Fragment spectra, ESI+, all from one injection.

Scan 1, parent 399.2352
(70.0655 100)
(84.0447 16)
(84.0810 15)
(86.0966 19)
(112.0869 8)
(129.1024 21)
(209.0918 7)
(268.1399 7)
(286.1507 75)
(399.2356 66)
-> Likely magnesium adduct ion: MgC18H35N2O6+. Confidence 0.51. Retention 2.0 min.

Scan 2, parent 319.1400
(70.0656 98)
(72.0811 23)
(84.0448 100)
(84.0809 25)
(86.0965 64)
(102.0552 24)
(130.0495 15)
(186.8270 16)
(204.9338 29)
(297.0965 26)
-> Ranked ion formulas (unconfirmed): C15H19N4O4+, score 0.82. The first would be C15H18N4O4 as [M+H]+. Assuming C15H19N4O4+: peaks explained: 130.0495 C5H8NO3+, 102.0552 C4H8NO2+, 86.0965 C5H12N+, 84.0809 C5H10N+, 84.0448 C4H6NO+, 72.0811 C4H10N+, 70.0656 C4H8N+. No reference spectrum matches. Retention 1.9 min.

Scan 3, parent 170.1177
(72.0446 8) (C3H6NO+)
(89.0711 9)
(93.0337 2) (C6H5O+)
(100.0758 7) (C5H10NO+)
(111.0442 11) (C6H7O2+)
(125.0597 6) (C7H9O2+)
(128.9509 11)
(146.9618 7)
(152.1070 10) (C9H14NO+)
(170.1177 100) (C9H16NO2+ (precursor))
-> Composition C9H16NO2+; not identified further. Confidence 0.97. Retention 1.9 min.

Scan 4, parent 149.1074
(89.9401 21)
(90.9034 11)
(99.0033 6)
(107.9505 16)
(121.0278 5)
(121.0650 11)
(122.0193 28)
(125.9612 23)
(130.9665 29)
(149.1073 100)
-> Composition C9H13N2+; not identified further. This ion alone may not settle the call. Retention 1.9 min.

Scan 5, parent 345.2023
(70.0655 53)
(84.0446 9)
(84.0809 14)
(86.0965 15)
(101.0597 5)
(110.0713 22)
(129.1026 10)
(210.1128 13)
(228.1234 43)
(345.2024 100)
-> Fragments with one fitting formula: 129.1026 C6H13N2O+, 110.0713 C5H8N3+, 101.0597 C5H9O2+, 86.0965 C5H12N+, 84.0809 C5H10N+, 84.0446 C4H6NO+, 70.0655 C4H8N+. Formula: undetermined. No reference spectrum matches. Retention 2.0 min.

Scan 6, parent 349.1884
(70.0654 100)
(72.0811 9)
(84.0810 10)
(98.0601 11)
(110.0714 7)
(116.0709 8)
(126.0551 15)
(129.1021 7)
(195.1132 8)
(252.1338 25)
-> Fragments with one fitting formula: 129.1021 C6H13N2O+, 126.0551 C6H8NO2+, 116.0709 C5H10NO2+, 110.0714 C5H8N3+, 98.0601 C5H8NO+, 84.0810 C5H10N+, 72.0811 C4H10N+, 70.0654 C4H8N+. Formula: undetermined. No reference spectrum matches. Retention 1.9 min.

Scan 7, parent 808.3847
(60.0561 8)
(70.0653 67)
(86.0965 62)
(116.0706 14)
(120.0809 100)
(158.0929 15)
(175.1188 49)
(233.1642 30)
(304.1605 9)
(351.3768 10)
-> Fragments with one fitting formula: 158.0929 C6H12N3O2+, 120.0809 C8H10N+, 116.0706 C5H10NO2+, 86.0965 C5H12N+, 70.0653 C4H8N+. Formula: undetermined. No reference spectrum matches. Retention 2.0 min.

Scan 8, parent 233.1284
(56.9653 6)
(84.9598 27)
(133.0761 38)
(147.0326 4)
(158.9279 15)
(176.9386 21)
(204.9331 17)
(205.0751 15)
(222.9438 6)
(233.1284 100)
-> Ion formula probably C13H17N2O2+. The call may need more than this one scan. Retention 1.8 min.

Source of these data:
Source: Homo sapiens
Instrument: Q Exactive
Extract: 80% methanol
Material: saliva
Time: waking
Study: SEED - Saliva Dataset
Keywords: saliva, human, SEED
MassIVE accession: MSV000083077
